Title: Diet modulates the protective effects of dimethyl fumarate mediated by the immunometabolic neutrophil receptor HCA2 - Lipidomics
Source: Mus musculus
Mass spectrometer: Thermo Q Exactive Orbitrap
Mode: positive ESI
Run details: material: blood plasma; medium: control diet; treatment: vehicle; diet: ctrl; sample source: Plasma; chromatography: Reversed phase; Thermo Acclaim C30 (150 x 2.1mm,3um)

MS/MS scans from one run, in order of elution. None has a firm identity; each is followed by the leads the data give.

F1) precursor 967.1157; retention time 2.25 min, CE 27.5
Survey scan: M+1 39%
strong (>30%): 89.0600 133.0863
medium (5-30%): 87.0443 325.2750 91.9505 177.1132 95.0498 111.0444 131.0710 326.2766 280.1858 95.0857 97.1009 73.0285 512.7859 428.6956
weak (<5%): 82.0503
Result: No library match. No confident formula. Low-mass fragments fit 97.1009 C7H13+, 95.0857 C7H11+, 89.0600 C4H9O2+, 87.0443 C4H7O2+, 73.0285 C3H5O2+.

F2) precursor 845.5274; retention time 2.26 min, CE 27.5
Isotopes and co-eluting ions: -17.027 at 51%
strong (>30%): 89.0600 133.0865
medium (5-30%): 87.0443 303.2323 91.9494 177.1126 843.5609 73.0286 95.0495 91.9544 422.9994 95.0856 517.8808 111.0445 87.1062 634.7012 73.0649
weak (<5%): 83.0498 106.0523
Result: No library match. No confident formula. Low-mass fragments fit 95.0856 C7H11+, 89.0600 C4H9O2+, 87.0443 C4H7O2+, 73.0286 C3H5O2+.

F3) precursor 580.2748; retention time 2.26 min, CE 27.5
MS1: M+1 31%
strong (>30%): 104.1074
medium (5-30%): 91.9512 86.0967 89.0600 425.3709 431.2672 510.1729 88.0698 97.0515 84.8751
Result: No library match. No confident formula. Low-mass fragments fit 104.1074 C5H14NO+, 89.0600 C4H9O2+, 86.0967 C5H12N+.
